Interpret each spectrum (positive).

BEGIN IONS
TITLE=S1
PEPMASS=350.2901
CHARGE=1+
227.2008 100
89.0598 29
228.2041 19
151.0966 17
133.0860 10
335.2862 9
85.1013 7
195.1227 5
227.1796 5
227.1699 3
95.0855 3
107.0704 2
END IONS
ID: C18H40NO5+; most likely C18H36O5 as [M+NH4]+. No structure assigned. Some main peaks are unassigned, so the spectrum may be mixed. Eluted at 7.3 min.

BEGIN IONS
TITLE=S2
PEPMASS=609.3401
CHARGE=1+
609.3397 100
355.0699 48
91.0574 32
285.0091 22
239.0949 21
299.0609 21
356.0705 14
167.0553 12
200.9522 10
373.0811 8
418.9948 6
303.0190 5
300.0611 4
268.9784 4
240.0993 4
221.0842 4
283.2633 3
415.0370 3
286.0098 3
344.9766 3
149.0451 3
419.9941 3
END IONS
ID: Likely siloxane background ion. Eluted at 7.3 min.

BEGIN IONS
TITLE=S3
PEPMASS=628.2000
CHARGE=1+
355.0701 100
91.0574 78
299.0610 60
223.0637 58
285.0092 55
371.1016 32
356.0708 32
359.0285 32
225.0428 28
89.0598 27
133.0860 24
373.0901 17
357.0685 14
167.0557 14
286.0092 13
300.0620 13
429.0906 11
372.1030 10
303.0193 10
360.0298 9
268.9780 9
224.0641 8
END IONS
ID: Likely siloxane background ion. Eluted at 7.3 min.

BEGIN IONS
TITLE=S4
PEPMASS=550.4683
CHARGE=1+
89.0598 100
133.0860 60
97.1013 26 C7H13+
177.1121 23
83.0856 19 C6H11+
533.4406 19 C30H61O7+ (NH3 lost)
283.1749 17 C12H27O7+
95.0855 12 C7H11+
111.1170 11 C8H15+
109.1014 10 C8H13+
81.0701 10 C6H9+
447.3543 8
534.4545 7
85.1019 7 C6H13+
119.0868 6 C9H11+
125.1334 5 C9H17+
123.1175 5 C9H15+
90.0633 4
134.0906 3
87.0451 3
117.0922 2
239.1532 2
END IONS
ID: [M+NH4]+ of C30H60O7; a weak lead is CCCCCCCCC=CCCCCCCCCOCCOCCOCCOCCOCCOCCO or something close to it. Class: Organooxygen compounds. Eluted at 7.3 min.
Structure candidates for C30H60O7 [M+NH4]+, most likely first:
  0.56 CCCCCCCCC=CCCCCCCCCOCCOCCOCCOCCOCCOCCO
  0.44 other

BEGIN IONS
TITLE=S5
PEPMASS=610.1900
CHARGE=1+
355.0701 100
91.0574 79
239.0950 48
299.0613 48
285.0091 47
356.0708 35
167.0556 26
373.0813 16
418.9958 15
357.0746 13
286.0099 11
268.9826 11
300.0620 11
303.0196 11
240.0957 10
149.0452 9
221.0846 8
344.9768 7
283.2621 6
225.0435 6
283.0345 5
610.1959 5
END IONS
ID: Likely siloxane background ion. Eluted at 7.3 min.

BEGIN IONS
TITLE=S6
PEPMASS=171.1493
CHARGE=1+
171.1493 100 C9H19N2O+ precursor
89.0710 67 C3H9N2O+ (C6H10 lost)
83.0857 11 C6H11+ (C3H8N2O lost)
109.1012 4 C8H13+ (CH6N2O lost)
130.0515 3
107.0868 3 C8H11+ (CH8N2O lost)
95.0864 2
84.0452 2
88.0763 2
END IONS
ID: C9H19N2O+; most likely C9H18N2O as [M+H]+. No structure assigned. Eluted at 7.3 min.
Structure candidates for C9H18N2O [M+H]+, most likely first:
  0.12 3-Cyclohexyl-1,1-dimethylurea, CN(C)C(=O)NC1CCCCC1
  0.05 1-Cyclohexyl-3-ethylurea, CCNC(=O)NC1CCCCC1
  0.83 other

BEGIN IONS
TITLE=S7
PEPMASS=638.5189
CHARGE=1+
89.0598 100
133.0859 56
97.1013 23 C7H13+
177.1122 23
83.0856 18 C6H11+
111.1169 12 C8H15+
171.0143 12 C3H7O8+
283.2624 11 C18H35O2+
95.0857 10 C7H11+
81.0702 9 C6H9+
311.2944 9 C20H39O2+
109.1011 8 C8H13+
85.1021 7 C6H13+
371.2359 6
117.0923 6 C6H13O2+
621.5016 6
134.0908 5
87.0449 5 C4H7O2+
90.0639 5
339.3315 5
447.3541 5
125.1334 4
END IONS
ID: [M+NH4]+ of C34H68O9; a weak lead is CCCCCCCCC=CCCCCCCCCOCCOCCOCCOCCOCCOCCOCCOCCO or something close to it. Class: Organooxygen compounds. Eluted at 7.3 min.
Structure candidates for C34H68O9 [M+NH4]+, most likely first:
  0.51 CCCCCCCCC=CCCCCCCCCOCCOCCOCCOCCOCCOCCOCCOCCO
  0.06 CCCCCCCCC=CCCCCCCCCC(O)COCCOCCOCCOCCOCCOCCOCCO
  0.43 other

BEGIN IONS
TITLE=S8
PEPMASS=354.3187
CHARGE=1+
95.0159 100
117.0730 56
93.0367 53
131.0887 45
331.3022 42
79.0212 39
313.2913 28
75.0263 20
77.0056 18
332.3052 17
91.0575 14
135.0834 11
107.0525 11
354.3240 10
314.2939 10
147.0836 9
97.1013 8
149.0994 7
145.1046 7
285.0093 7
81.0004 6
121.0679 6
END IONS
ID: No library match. No confident formula. Fragments with one fitting formula: 97.1013 C7H13+. Eluted at 7.3 min.

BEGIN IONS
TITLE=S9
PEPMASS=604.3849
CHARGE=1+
177.1274 100 C12H17O+
263.1639 67 C16H23O3+
207.1017 64 C12H15O3+
87.0441 36 C4H7O2+
121.0648 15 C8H9O+
178.1307 14
264.1673 13
163.0755 13 C10H11O2+
208.1050 10
219.1385 7 C14H19O2+
475.2328 3
217.1227 2
END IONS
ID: Likely Cc1cc(CCC(=O)OCCOCCOCCOC(=O)CCc2cc(C)c(O)c(C(C)(C)C)c2)cc(C(C)(C)C)c1O (C34H50O8, [M+NH4]+). Class: Benzene and substituted derivatives. Eluted at 7.3 min.
Structure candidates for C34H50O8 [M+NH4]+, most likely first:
  0.85 Cc1cc(CCC(=O)OCCOCCOCCOC(=O)CCc2cc(C)c(O)c(C(C)(C)C)c2)cc(C(C)(C)C)c1O
  0.15 other

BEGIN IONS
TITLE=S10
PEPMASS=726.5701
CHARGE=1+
89.0598 100
133.0860 69
97.1012 24 C7H13+
83.0857 23 C6H11+
177.1122 23
111.1169 17 C8H15+
95.0855 16 C7H11+
81.0701 13 C6H9+
87.0441 12 C4H7O2+
117.0922 8 C6H13O2+
109.1022 7 C8H13+
447.3543 6
90.0639 5
85.1016 4 C6H13+
221.1403 4
184.0747 3
131.0710 3
107.0711 2
134.0903 2
123.1179 2
125.1332 2
175.0978 2
END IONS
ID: [M+NH4]+ of C38H76O11; a weak lead is CCCCCCCCC=CCCCCCCCCOCCOCCOCCOCCOCCOCCOCCOCCOCCOCCO or something close to it. Class: Organooxygen compounds. Eluted at 7.3 min.
Structure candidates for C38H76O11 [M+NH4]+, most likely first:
  0.61 CCCCCCCCC=CCCCCCCCCOCCOCCOCCOCCOCCOCCOCCOCCOCCOCCO
  0.39 other

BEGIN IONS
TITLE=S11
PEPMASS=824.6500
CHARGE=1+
184.0733 100 C5H15NO4P+
146.9818 52
765.5766 48 C45H82O7P+ (C3H9N lost)
86.0965 42 C5H12N+
824.6578 34 C48H91NO7P+ precursor
766.5807 23
85.1013 15 C6H13+
83.0856 14 C6H11+
97.1012 14 C7H13+
443.2505 11
445.2501 10
619.6022 9 C41H79O3+
95.0856 8 C7H11+
111.1168 8 C8H15+
444.2615 7
641.5972 7
620.6201 6
81.0707 6 C6H9+
551.5124 6
767.5933 5 C45H84O7P+ (C3H7N lost)
109.1021 5 C8H13+
END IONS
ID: Tentatively the lipid PC O-40:4 (C48H90NO7P, [M+H]+). This ion alone may not settle the call. Eluted at 7.4 min.

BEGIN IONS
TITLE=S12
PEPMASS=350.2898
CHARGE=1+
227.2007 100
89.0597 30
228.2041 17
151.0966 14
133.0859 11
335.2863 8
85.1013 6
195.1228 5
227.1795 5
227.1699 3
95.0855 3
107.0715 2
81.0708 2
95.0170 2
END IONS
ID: C18H40NO5+; most likely C18H36O5 as [M+NH4]+. No structure assigned. Some main peaks are unassigned, so the spectrum may be mixed. Eluted at 7.4 min.

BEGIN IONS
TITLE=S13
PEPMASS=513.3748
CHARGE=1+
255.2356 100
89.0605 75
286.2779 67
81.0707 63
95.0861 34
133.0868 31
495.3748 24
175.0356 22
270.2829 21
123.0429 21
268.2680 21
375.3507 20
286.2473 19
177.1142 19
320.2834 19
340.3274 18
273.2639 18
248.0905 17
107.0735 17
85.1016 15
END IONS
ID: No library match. No confident formula. Fragments with one fitting formula: 95.0861 C7H11+, 89.0605 C4H9O2+, 85.1016 C6H13+, 81.0707 C6H9+. Commonly read as 89.0605 (polyethylene glycol unit), though other structures fit. Eluted at 7.4 min.

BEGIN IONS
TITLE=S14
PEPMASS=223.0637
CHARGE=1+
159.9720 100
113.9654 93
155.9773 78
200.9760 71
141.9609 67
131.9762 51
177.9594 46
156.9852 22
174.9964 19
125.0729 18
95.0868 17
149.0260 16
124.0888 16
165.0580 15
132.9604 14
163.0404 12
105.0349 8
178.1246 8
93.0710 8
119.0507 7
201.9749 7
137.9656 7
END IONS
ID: Likely inorganic or metal-containing ion. Eluted at 7.4 min.

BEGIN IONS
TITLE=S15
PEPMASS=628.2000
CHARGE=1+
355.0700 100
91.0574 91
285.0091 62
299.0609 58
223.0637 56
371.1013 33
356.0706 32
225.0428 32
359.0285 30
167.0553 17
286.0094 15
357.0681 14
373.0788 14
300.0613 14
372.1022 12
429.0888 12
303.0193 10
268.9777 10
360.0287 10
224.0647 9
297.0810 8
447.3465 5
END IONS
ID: Likely siloxane background ion. Eluted at 7.4 min.

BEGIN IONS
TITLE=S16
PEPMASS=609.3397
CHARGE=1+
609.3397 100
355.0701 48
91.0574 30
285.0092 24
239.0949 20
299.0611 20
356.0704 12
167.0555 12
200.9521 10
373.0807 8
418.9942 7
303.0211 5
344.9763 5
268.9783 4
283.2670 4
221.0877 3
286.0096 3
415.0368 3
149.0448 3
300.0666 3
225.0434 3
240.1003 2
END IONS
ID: Composition C34H50NaO8+; not identified further. This ion alone may not settle the call. Some main peaks are unassigned, so the spectrum may be mixed. Eluted at 7.4 min.

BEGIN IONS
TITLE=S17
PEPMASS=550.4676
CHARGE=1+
89.0598 100
133.0859 68
97.1013 24 C7H13+
177.1121 22
83.0857 20 C6H11+
111.1170 15 C8H15+
533.4526 15
283.1742 14 C12H27O7+
119.0859 11 C9H11+
95.0855 11 C7H11+
447.3462 10
81.0702 9 C6H9+
109.1013 9 C8H13+
534.4554 6
85.1022 5 C6H13+
87.0448 5 C4H7O2+
123.1183 5 C9H15+
90.0639 4
134.0905 4
125.1337 3
299.0661 3
195.1245 3
END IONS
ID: [M+NH4]+ of C30H60O7; a weak lead is CCCCCCCCC=CCCCCCCCCOCCOCCOCCOCCOCCOCCO or something close to it. Class: Organooxygen compounds. Eluted at 7.4 min.
Structure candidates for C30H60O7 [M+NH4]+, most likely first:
  0.55 CCCCCCCCC=CCCCCCCCCOCCOCCOCCOCCOCCOCCO
  0.45 other

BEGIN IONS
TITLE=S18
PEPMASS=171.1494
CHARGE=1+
171.1493 100 C9H19N2O+ precursor
89.0710 67 C3H9N2O+ (C6H10 lost)
83.0857 10 C6H11+ (C3H8N2O lost)
109.1012 4 C8H13+ (CH6N2O lost)
130.0512 3
90.0751 3
93.0705 2
111.0809 2
END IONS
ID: C9H19N2O+; most likely C9H18N2O as [M+H]+. No structure assigned. Eluted at 7.4 min.
Structure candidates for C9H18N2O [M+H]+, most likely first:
  0.12 3-Cyclohexyl-1,1-dimethylurea, CN(C)C(=O)NC1CCCCC1
  0.05 1-Cyclohexyl-3-ethylurea, CCNC(=O)NC1CCCCC1
  0.83 other

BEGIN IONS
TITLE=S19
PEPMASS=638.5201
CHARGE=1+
89.0598 100
133.0860 63
97.1012 25 C7H13+
177.1123 23
83.0856 20 C6H11+
283.2625 16 C18H35O2+
95.0855 13 C7H11+
111.1170 10 C8H15+
311.2936 10 C20H39O2+
171.0140 10 C3H7O8+
81.0700 9 C6H9+
109.1012 9 C8H13+
621.4921 8 C34H69O9+ (NH3 lost)
447.3546 6
87.0449 6 C4H7O2+
85.1020 5 C6H13+
371.2347 5
117.0923 5 C6H13O2+
90.0641 5
123.1182 5 C9H15+
622.5095 4
134.0911 4
END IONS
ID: [M+NH4]+ of C34H68O9; a weak lead is CCCCCCCCC=CCCCCCCCCOCCOCCOCCOCCOCCOCCOCCOCCO or something close to it. Class: Organooxygen compounds. Eluted at 7.4 min.
Structure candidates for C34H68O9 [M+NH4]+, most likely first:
  0.51 CCCCCCCCC=CCCCCCCCCOCCOCCOCCOCCOCCOCCOCCOCCO
  0.06 CCCCCCCCC=CCCCCCCCCC(O)COCCOCCOCCOCCOCCOCCOCCO
  0.43 other

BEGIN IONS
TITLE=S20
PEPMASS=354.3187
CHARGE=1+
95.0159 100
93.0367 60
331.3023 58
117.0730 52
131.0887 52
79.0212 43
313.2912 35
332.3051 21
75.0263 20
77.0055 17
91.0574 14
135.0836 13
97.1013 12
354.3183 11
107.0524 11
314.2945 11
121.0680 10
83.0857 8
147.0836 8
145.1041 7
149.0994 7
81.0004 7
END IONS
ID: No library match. No confident formula. Fragments with one fitting formula: 97.1013 C7H13+, 83.0857 C6H11+. Eluted at 7.4 min.

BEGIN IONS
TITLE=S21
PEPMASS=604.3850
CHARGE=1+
177.1274 100 C12H17O+
263.1639 62 C16H23O3+
207.1016 60 C12H15O3+
87.0441 37 C4H7O2+
121.0647 16 C8H9O+
178.1308 13
264.1673 13
163.0754 12 C10H11O2+
208.1049 9
219.1383 7 C14H19O2+
475.2338 3
217.1229 2
END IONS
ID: Likely Cc1cc(CCC(=O)OCCOCCOCCOC(=O)CCc2cc(C)c(O)c(C(C)(C)C)c2)cc(C(C)(C)C)c1O (C34H50O8, [M+NH4]+). Class: Benzene and substituted derivatives. Eluted at 7.4 min.
Structure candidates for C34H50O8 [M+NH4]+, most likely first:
  0.85 Cc1cc(CCC(=O)OCCOCCOCCOC(=O)CCc2cc(C)c(O)c(C(C)(C)C)c2)cc(C(C)(C)C)c1O
  0.15 other

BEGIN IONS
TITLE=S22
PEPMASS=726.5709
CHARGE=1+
89.0598 100
133.0860 63
97.1012 26 C7H13+
83.0857 23 C6H11+
177.1120 21
95.0856 16 C7H11+
111.1169 14 C8H15+
81.0700 13 C6H9+
109.1012 10 C8H13+
87.0441 10 C4H7O2+
117.0921 8 C6H13O2+
447.3558 6
134.0910 6
125.1340 5 C9H17+
339.3307 5
123.1182 5 C9H15+
90.0639 4
85.1020 3
726.5693 2 C38H80NO11+ precursor
131.0717 2
481.4347 2
709.5532 2
END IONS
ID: [M+NH4]+ of C38H76O11; a weak lead is CCCCCCCCC=CCCCCCCCCOCCOCCOCCOCCOCCOCCOCCOCCOCCOCCO or something close to it. Class: Organooxygen compounds. Eluted at 7.4 min.
Structure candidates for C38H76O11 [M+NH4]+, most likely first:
  0.61 CCCCCCCCC=CCCCCCCCCOCCOCCOCCOCCOCCOCCOCCOCCOCCOCCO
  0.39 other

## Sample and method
Instrument: Q Exactive
Run type: blank
Project: hair follicles propimycin detection
Accession: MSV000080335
